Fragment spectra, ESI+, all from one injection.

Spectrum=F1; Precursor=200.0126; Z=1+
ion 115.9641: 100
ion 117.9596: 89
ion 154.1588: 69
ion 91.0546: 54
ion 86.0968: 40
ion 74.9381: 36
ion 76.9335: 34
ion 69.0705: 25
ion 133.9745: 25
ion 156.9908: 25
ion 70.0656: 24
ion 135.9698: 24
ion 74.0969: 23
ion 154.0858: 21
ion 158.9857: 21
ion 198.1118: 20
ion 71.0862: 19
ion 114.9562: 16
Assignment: Likely inorganic or metal-containing ion. This scan alone may not settle the call. It comes off at 341 s.

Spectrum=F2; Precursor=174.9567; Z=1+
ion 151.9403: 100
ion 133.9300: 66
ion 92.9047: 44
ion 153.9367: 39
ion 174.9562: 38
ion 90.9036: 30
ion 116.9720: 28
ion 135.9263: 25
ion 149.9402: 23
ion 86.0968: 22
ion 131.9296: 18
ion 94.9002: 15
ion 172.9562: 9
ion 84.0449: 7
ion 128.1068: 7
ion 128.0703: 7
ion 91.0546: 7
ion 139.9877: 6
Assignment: Likely inorganic or metal-containing ion. It comes off at 346 s.

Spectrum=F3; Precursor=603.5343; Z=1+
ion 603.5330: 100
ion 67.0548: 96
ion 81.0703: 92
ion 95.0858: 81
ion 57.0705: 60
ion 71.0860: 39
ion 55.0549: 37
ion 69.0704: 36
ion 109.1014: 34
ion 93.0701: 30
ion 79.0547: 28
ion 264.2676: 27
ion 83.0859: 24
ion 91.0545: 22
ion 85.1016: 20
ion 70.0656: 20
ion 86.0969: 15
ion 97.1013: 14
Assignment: Small ions: 109.1014 C8H13+, 97.1013 C7H13+, 95.0858 C7H11+, 93.0701 C7H9+, 91.0545 C7H7+, 86.0969 C5H12N+, 85.1016 C6H13+, 83.0859 C6H11+, 81.0703 C6H9+, 79.0547 C6H7+, 71.0860 C5H11+, 70.0656 C4H8N+, 69.0704 C5H9+, 67.0548 C5H7+, 57.0705 C4H9+. It comes off at 343 s.

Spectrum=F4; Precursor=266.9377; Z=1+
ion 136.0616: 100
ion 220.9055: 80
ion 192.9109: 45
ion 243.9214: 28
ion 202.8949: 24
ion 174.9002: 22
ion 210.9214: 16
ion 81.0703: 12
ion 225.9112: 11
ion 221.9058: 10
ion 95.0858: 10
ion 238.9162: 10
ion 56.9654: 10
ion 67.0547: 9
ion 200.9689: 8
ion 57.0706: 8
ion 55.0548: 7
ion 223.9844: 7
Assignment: Likely inorganic or metal-containing ion. This scan alone may not settle the call. It comes off at 350 s.

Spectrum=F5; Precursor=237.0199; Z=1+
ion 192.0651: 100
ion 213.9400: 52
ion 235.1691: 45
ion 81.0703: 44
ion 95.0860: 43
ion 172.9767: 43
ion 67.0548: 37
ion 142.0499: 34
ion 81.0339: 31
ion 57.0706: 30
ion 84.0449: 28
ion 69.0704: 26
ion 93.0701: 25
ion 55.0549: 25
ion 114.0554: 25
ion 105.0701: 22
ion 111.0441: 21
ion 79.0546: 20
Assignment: Small ions: 114.0554 C5H8NO2+, 111.0441 C6H7O2+, 84.0449 C4H6NO+, 81.0339 C5H5O+. It comes off at 350 s.

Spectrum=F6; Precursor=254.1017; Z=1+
ion 115.9640: 100
ion 69.0704: 87 (C5H9+ loss of C7H7NO5)
ion 67.0548: 83 (C5H7+ loss of C7H9NO5)
ion 81.0704: 82 (C6H9+ loss of C6H7NO5)
ion 57.0706: 81 (C4H9+ loss of C8H7NO5)
ion 231.8985: 81
ion 81.0339: 75 (C5H5O+ loss of C7H11NO4)
ion 254.1016: 72 (C12H16NO5+ (precursor))
ion 208.8836: 63
ion 95.0857: 63 (C7H11+ loss of C5H5NO5)
ion 55.0550: 58 (C4H7+ loss of C8H9NO5)
ion 83.0858: 53 (C6H11+ loss of C6H5NO5)
ion 113.9638: 51
ion 195.1372: 46
ion 109.1016: 43 (C8H13+ loss of C4H3NO5)
ion 72.9376: 41
ion 71.0860: 40 (C5H11+ loss of C7H5NO5)
ion 155.9743: 37
Assignment: Best ion formula, uncertain: C12H16NO5+. The call may need more than this one scan. It comes off at 346 s.

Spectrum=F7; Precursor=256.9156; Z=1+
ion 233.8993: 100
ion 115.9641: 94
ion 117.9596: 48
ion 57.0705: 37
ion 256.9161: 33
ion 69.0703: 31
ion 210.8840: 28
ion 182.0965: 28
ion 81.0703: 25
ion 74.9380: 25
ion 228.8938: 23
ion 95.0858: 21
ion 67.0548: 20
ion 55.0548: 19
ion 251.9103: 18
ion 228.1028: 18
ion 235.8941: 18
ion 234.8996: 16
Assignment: Small ions: 55.0548 C4H7+. It comes off at 344 s.

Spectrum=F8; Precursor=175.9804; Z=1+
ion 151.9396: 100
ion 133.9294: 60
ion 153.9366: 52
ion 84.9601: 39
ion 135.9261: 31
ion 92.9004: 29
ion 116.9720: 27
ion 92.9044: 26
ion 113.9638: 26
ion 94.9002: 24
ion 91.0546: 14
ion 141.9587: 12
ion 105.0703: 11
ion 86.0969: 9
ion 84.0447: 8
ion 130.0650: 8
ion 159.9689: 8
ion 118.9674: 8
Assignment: Likely inorganic or metal-containing ion. It comes off at 349 s.

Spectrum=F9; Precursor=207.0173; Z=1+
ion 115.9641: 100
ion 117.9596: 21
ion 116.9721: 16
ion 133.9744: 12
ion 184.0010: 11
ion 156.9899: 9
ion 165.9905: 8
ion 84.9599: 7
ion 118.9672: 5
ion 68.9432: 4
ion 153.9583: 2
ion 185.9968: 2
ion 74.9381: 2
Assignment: Likely inorganic or metal-containing ion. It comes off at 344 s.

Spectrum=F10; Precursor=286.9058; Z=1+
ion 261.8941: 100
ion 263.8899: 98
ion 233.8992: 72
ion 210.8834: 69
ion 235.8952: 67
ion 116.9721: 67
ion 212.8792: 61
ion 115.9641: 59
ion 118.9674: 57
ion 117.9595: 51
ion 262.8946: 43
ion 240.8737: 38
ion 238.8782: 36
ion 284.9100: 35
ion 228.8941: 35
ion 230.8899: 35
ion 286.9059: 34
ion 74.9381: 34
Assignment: Likely inorganic or metal-containing ion. It comes off at 346 s.

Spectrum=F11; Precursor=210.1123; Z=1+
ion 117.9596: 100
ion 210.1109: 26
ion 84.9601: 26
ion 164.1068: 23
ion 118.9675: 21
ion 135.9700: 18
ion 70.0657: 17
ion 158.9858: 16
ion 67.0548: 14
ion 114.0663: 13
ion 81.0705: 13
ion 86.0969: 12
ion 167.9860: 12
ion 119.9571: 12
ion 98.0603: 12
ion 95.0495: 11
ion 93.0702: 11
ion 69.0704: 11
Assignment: Best ion formula, uncertain: C11H16NO3+. Much of the strong signal is not assigned to this ion. It comes off at 349 s.

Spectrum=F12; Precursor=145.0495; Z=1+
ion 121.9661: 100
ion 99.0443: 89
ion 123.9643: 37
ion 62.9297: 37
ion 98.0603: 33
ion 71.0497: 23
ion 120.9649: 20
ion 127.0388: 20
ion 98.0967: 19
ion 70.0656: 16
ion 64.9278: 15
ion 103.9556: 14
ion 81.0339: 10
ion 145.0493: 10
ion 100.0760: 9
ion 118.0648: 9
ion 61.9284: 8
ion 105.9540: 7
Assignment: Neutral losses: H2O to 127.0388, CH2O2 to 99.0443, C2H2O3 to 71.0497. Small ions: 127.0388 C6H7O3+, 99.0443 C5H7O2+, 81.0339 C5H5O+, 71.0497 C4H7O+. It comes off at 345 s.

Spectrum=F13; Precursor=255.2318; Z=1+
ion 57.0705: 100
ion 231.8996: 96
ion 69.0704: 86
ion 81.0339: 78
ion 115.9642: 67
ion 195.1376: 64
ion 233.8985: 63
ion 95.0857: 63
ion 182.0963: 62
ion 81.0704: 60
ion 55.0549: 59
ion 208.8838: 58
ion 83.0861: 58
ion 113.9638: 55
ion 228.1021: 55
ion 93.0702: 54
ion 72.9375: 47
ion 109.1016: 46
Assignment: Small ions: 109.1016 C8H13+, 95.0857 C7H11+, 83.0861 C6H11+, 81.0704 C6H9+, 69.0704 C5H9+, 57.0705 C4H9+. It comes off at 347 s.

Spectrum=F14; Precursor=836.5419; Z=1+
ion 651.5331: 100
ion 86.0968: 68 (C5H12N+)
ion 70.0657: 67 (C4H8N+)
ion 67.0548: 52 (C5H7+)
ion 84.0812: 51 (C5H10N+)
ion 91.0546: 50 (C7H7+)
ion 652.5335: 43
ion 184.0731: 40 (C5H15NO4P+)
ion 95.0858: 39 (C7H11+)
ion 81.0704: 38 (C6H9+)
ion 79.0547: 31 (C6H7+)
ion 129.1022: 27
ion 93.0702: 26 (C7H9+)
ion 84.0448: 25 (C4H6NO+)
ion 71.0861: 24 (C5H11+)
ion 105.0701: 21 (C8H9+)
ion 110.0715: 19
ion 72.0813: 19 (C4H10N+)
Assignment: Best ion formula, uncertain: C46H79NO10P+. It comes off at 346 s.

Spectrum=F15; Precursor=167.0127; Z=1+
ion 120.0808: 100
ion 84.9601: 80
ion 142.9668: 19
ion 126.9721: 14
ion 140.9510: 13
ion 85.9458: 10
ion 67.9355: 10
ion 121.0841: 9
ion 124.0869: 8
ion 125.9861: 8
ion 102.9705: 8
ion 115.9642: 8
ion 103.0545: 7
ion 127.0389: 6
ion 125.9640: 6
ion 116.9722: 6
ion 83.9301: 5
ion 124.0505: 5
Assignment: Likely inorganic or metal-containing ion. This scan alone may not settle the call. It comes off at 346 s.

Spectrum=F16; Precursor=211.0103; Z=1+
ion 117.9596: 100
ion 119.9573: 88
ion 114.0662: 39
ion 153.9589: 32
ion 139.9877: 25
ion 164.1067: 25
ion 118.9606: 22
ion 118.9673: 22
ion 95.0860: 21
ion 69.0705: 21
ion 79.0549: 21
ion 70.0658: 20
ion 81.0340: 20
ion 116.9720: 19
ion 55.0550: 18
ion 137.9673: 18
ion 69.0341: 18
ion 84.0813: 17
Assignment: Unknown. It comes off at 342 s.

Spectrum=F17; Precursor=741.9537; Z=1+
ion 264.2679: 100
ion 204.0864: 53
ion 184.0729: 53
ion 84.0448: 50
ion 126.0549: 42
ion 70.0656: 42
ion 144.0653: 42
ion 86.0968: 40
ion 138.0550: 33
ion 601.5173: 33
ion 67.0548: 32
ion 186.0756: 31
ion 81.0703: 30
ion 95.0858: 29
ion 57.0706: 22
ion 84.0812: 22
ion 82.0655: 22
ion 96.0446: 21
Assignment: Small ions: 144.0653 C6H10NO3+, 138.0550 C7H8NO2+, 126.0549 C6H8NO2+, 96.0446 C5H6NO+, 95.0858 C7H11+, 86.0968 C5H12N+, 84.0812 C5H10N+, 84.0448 C4H6NO+, 82.0655 C5H8N+, 81.0703 C6H9+, 70.0656 C4H8N+, 67.0548 C5H7+. It comes off at 344 s.

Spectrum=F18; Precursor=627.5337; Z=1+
ion 341.3039: 100
ion 91.0545: 83 (C7H7+)
ion 57.0705: 69 (C4H9+)
ion 67.0548: 65 (C5H7+)
ion 627.5327: 65 (C41H71O4+ (precursor))
ion 95.0858: 62 (C7H11+)
ion 81.0703: 57 (C6H9+)
ion 79.0547: 45 (C6H7+)
ion 71.0861: 42 (C5H11+)
ion 105.0701: 41 (C8H9+)
ion 93.0702: 32 (C7H9+)
ion 119.0855: 32 (C9H11+)
ion 69.0704: 26 (C5H9+)
ion 55.0549: 24 (C4H7+)
ion 85.1015: 22 (C6H13+)
ion 109.1013: 20 (C8H13+)
ion 342.3074: 20
ion 133.1010: 19 (C10H13+)
Assignment: Best ion formula, uncertain: C41H71O4+. It comes off at 347 s.

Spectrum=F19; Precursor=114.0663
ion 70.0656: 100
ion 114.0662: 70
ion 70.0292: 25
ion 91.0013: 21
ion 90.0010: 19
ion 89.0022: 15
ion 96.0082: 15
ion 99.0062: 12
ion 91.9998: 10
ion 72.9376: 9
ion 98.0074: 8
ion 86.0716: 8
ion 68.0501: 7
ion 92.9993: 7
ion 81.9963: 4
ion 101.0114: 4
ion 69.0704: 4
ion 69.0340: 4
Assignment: Composition C4H8N3O+; not identified further. It comes off at 348 s.

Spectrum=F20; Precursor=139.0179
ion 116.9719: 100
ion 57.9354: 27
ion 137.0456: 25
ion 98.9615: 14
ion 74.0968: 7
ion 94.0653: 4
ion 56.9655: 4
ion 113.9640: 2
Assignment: Likely inorganic or metal-containing ion. It comes off at 349 s.

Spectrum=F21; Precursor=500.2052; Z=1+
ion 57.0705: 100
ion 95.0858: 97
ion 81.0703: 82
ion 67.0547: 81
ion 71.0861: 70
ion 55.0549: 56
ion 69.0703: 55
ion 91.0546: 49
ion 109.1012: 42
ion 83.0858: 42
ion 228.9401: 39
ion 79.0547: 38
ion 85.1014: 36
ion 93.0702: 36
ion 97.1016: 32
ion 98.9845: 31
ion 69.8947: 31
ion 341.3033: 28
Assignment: Small ions: 109.1012 C8H13+, 97.1016 C7H13+, 95.0858 C7H11+, 93.0702 C7H9+, 91.0546 C7H7+, 85.1014 C6H13+, 83.0858 C6H11+, 81.0703 C6H9+, 79.0547 C6H7+, 71.0861 C5H11+, 69.0703 C5H9+, 67.0547 C5H7+, 57.0705 C4H9+, 55.0549 C4H7+. Formula candidates: C30H30NO6+ (76% of fragment height). It comes off at 344 s.

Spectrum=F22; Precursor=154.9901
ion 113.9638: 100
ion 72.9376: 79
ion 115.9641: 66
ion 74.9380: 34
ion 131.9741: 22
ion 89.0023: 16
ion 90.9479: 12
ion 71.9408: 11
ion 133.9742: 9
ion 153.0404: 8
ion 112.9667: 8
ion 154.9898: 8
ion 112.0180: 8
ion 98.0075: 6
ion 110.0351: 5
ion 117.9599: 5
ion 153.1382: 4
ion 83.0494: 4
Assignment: Likely inorganic or metal-containing ion. It comes off at 347 s.

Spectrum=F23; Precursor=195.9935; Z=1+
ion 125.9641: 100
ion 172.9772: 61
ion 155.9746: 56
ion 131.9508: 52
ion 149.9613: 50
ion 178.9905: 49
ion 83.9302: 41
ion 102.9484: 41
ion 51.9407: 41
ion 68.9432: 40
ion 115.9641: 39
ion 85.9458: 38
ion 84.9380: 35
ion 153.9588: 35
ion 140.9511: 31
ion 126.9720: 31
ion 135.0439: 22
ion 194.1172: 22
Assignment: Likely inorganic or metal-containing ion. It comes off at 341 s.

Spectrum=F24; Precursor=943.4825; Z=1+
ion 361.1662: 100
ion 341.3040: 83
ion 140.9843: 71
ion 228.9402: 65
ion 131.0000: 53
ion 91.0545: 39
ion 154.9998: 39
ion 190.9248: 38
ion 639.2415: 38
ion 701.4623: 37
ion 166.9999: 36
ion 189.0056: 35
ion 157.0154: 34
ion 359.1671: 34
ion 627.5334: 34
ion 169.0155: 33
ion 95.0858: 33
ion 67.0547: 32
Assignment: Small ions: 95.0858 C7H11+, 91.0545 C7H7+, 67.0547 C5H7+. It comes off at 341 s.

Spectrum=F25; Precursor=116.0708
ion 70.0657: 100 (C4H8N+ loss of CH2O2)
ion 72.0813: 55 (C4H10N+ loss of CO2)
ion 116.0706: 22 (C5H10NO2+ (precursor))
ion 114.0663: 16
ion 114.0914: 9
ion 55.0549: 8 (C4H7+ loss of CH3NO2)
ion 91.9999: 5
ion 71.0690: 4
ion 92.9993: 4
ion 74.9380: 3
ion 91.0012: 3
ion 59.0736: 2
ion 58.0658: 2
Assignment: [M+H]+ of C5H9NO2; best candidate, uncertain: Proline, O=C(O)C1CCCN1. It comes off at 349 s.
Possible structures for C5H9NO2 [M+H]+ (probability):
- Proline, O=C(O)C1CCCN1 0.68
- 2-imino-3-methylbutanoic acid, CC(C)C(=N)C(=O)O 0.04
- 2-(prop-1-enylamino)acetic acid, CC=CNCC(=O)O 0.03
- other 0.25

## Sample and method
MS platform: Q Exactive Plus
This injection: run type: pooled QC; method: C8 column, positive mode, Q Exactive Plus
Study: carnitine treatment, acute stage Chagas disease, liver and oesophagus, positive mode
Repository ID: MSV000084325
